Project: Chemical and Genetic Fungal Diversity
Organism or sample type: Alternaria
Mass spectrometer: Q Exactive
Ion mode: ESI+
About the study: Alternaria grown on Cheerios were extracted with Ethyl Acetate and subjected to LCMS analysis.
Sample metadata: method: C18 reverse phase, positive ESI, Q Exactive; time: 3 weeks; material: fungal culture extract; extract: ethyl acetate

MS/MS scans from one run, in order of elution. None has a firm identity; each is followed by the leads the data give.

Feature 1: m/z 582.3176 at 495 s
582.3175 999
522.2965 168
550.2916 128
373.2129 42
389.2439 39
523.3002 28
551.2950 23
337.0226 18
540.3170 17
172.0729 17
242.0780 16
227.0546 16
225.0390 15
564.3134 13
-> Tentative composition C35H45NNaO5+. This ion alone may not settle the call.
Peak formulas, by exact mass: m/z 582.3175 precursor; m/z 550.2916 C34H41NNaO4+ loss of CH4O; m/z 522.2965 C33H41NNaO3+ loss of C2H4O2; m/z 389.2439 C25H34NaO2+ loss of C10H11NO3; m/z 373.2129 C24H30NaO2+; m/z 242.0780 C12H13NNaO3+; m/z 172.0729 C9H11NNaO+

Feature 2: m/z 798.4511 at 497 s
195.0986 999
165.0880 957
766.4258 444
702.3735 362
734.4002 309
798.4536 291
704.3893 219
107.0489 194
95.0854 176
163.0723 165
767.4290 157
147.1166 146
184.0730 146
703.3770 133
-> Mass differences fit CH4O to 766.4258. By mass alone: 147.1166 C11H15+, 107.0489 C7H7O+, 95.0854 C7H11+. Formula: undetermined. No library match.

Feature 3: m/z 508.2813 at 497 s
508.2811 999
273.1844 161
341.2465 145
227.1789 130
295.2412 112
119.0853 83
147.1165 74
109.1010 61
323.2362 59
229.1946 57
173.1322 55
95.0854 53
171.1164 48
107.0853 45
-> Candidate ion formulas, none certain: C27H43NO6P+ (100% of fragment height). If right, neutral C27H42NO6P, [M+H]+. Under C27H43NO6P+: assigned ions: 341.2465 C23H33O2+, 323.2362 C23H31O+, 295.2412 C22H31+, 273.1844 C18H25O2+, 229.1946 C17H25+, 227.1789 C17H23+, 173.1322 C13H17+, 171.1164 C13H15+, 147.1165 C11H15+, 119.0853 C9H11+, 109.1010 C8H13+, 107.0853 C8H11+, 95.0854 C7H11+. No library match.

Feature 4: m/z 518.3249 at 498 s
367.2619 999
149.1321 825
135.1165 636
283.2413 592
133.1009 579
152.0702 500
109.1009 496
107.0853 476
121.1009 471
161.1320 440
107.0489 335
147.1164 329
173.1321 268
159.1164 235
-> Tentative composition C33H44NO4+. A better scan would help confirm this.
Peak formulas, by exact mass: m/z 367.2619 C25H35O2+ loss of C8H9NO2; m/z 283.2413 C21H31+; m/z 173.1321 C13H17+; m/z 161.1320 C12H17+; m/z 159.1164 C12H15+; m/z 152.0702 C8H10NO2+; m/z 149.1321 C11H17+; m/z 147.1164 C11H15+; m/z 135.1165 C10H15+; m/z 133.1009 C10H13+; m/z 109.1009 C8H13+; m/z 107.0853 C8H11+; m/z 107.0489 C7H7O+

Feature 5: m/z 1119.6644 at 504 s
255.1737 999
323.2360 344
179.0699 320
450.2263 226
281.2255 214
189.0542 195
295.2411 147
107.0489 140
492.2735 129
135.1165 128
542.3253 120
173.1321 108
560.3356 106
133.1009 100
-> By mass alone: 173.1321 C13H17+, 135.1165 C10H15+, 133.1009 C10H13+, 107.0489 C7H7O+. Formula: undetermined. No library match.

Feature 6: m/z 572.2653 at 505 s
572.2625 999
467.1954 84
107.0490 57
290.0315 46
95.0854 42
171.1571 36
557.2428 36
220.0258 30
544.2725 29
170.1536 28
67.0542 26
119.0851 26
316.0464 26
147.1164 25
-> By mass alone: 170.1536 C10H20NO+, 147.1164 C11H15+, 119.0851 C9H11+, 107.0490 C7H7O+, 95.0854 C7H11+, 67.0542 C5H7+. Formula: undetermined. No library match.

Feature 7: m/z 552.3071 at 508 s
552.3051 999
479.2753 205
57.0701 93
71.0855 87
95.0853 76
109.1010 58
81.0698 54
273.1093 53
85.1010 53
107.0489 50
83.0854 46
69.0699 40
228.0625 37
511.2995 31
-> Tentative composition C34H43NNaO4+. This ion alone may not settle the call.
Peak formulas, by exact mass: m/z 552.3051 precursor; m/z 273.1093 C14H18NaO4+; m/z 228.0625 C11H11NNaO3+; m/z 109.1010 C8H13+; m/z 107.0489 C7H7O+; m/z 95.0853 C7H11+; m/z 85.1010 C6H13+; m/z 83.0854 C6H11+; m/z 81.0698 C6H9+; m/z 71.0855 C5H11+; m/z 69.0699 C5H9+; m/z 57.0701 C4H9+

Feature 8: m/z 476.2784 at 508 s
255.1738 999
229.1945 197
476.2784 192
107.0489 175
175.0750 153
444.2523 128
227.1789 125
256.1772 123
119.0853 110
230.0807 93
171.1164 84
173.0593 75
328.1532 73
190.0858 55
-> Tentative composition C30H38NO4+.
Peak formulas, by exact mass: m/z 476.2784 precursor; m/z 444.2523 C29H34NO3+ loss of CH4O; m/z 328.1532 C19H22NO4+ loss of C11H16; m/z 255.1738 C18H23O+; m/z 230.0807 C13H12NO3+; m/z 229.1945 C17H25+; m/z 227.1789 C17H23+; m/z 190.0858 C11H12NO2+; m/z 175.0750 C11H11O2+; m/z 173.0593 C11H9O2+; m/z 171.1164 C13H15+; m/z 119.0853 C9H11+; m/z 107.0489 C7H7O+
Chance of each structure for C30H37NO4 [M+H]+: COC(=O)C1CN(Cc2ccc(OCc3ccc(OC)c(C45CC6CC(CC(C6)C4)C5)c3)cc2)C1, p=0.10; other, p=0.90

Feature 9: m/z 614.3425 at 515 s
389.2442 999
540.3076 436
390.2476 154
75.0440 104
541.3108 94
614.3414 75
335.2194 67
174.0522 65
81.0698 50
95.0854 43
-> By mass alone: 81.0698 C6H9+, 75.0440 C3H7O2+. Candidate ion formulas, none certain: C33H48N3O8+ (94% of fragment height). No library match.

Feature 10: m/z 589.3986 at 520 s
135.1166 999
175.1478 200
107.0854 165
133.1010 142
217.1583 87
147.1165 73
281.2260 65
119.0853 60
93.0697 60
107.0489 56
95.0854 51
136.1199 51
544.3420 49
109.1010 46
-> By mass alone: 147.1165 C11H15+, 135.1166 C10H15+, 133.1010 C10H13+, 119.0853 C9H11+, 107.0854 C8H11+, 107.0489 C7H7O+, 95.0854 C7H11+, 93.0697 C7H9+. Candidate ion formulas, none certain: C37H53N2O4+ (96% of fragment height). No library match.

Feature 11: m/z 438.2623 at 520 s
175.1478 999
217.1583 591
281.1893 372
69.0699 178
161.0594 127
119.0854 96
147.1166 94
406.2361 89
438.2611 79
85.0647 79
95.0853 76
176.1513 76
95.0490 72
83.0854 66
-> Candidate ion formulas, none certain: C27H36NO4+ (96% of fragment height). Under C27H36NO4+: main product ions: 406.2361 C26H32NO3+, 281.1893 C20H25O+, 217.1583 C15H21O+, 175.1478 C13H19+, 161.0594 C10H9O2+, 147.1166 C11H15+, 119.0854 C9H11+, 95.0853 C7H11+, 95.0490 C6H7O+, 85.0647 C5H9O+, 83.0854 C6H11+, 69.0699 C5H9+. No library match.

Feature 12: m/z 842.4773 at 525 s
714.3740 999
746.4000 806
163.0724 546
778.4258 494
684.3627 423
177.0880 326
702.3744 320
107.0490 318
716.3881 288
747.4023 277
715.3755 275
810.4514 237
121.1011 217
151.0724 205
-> Mass differences fit CH4O to 810.4514. By mass alone: 107.0490 C7H7O+. Formula: undetermined. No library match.

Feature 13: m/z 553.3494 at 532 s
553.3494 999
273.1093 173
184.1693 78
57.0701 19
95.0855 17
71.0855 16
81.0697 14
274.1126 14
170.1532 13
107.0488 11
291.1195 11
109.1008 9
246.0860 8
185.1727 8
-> Likely formula C32H50O6 ([M+Na]+, ion C32H50NaO6+).
Peak formulas, by exact mass: m/z 553.3494 precursor; m/z 291.1195 C14H20NaO5+; m/z 273.1093 C14H18NaO4+; m/z 109.1008 C8H13+; m/z 107.0488 C7H7O+; m/z 95.0855 C7H11+; m/z 81.0697 C6H9+; m/z 71.0855 C5H11+; m/z 57.0701 C4H9+

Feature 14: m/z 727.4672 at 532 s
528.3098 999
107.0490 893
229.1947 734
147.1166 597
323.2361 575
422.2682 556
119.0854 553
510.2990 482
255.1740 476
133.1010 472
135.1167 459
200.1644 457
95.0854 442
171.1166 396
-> By mass alone: 171.1166 C13H15+, 147.1166 C11H15+, 135.1167 C10H15+, 133.1010 C10H13+, 119.0854 C9H11+, 107.0490 C7H7O+, 95.0854 C7H11+. Candidate ion formulas, none certain: C45H63N2O6+ (100% of fragment height). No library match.

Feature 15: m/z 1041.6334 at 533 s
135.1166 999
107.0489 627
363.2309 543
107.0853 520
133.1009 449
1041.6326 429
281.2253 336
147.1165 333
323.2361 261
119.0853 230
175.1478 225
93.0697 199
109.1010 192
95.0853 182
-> By mass alone: 147.1165 C11H15+, 135.1166 C10H15+, 133.1009 C10H13+, 119.0853 C9H11+, 109.1010 C8H13+, 107.0853 C8H11+, 107.0489 C7H7O+, 95.0853 C7H11+, 93.0697 C7H9+. Formula: undetermined. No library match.

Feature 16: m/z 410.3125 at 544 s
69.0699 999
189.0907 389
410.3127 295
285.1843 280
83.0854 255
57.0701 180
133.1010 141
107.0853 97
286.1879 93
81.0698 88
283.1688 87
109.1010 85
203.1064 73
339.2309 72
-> By mass alone: 133.1010 C10H13+, 109.1010 C8H13+, 107.0853 C8H11+, 83.0854 C6H11+, 81.0698 C6H9+, 69.0699 C5H9+, 57.0701 C4H9+. Formula: undetermined. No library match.

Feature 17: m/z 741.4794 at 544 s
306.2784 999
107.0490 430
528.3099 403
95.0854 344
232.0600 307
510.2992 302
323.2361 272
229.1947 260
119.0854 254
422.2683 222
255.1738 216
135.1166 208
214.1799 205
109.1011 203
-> By mass alone: 135.1166 C10H15+, 119.0854 C9H11+, 109.1011 C8H13+, 107.0490 C7H7O+, 95.0854 C7H11+. Formula: undetermined. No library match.

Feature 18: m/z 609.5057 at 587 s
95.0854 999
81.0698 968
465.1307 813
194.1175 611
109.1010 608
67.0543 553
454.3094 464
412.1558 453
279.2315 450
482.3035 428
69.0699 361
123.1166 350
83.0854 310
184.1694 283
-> By mass alone: 123.1166 C9H15+, 109.1010 C8H13+, 95.0854 C7H11+, 83.0854 C6H11+, 81.0698 C6H9+, 69.0699 C5H9+, 67.0543 C5H7+. Formula: undetermined. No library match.

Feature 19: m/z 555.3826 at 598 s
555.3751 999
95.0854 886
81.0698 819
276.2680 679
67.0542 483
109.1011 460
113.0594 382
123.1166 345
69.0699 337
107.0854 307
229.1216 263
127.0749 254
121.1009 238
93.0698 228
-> By mass alone: 127.0749 C7H11O2+, 123.1166 C9H15+, 113.0594 C6H9O2+, 109.1011 C8H13+, 107.0854 C8H11+, 95.0854 C7H11+, 93.0698 C7H9+, 81.0698 C6H9+, 69.0699 C5H9+, 67.0542 C5H7+. Candidate ion formulas, none certain: C30H55N2O5S+ (96% of fragment height). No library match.
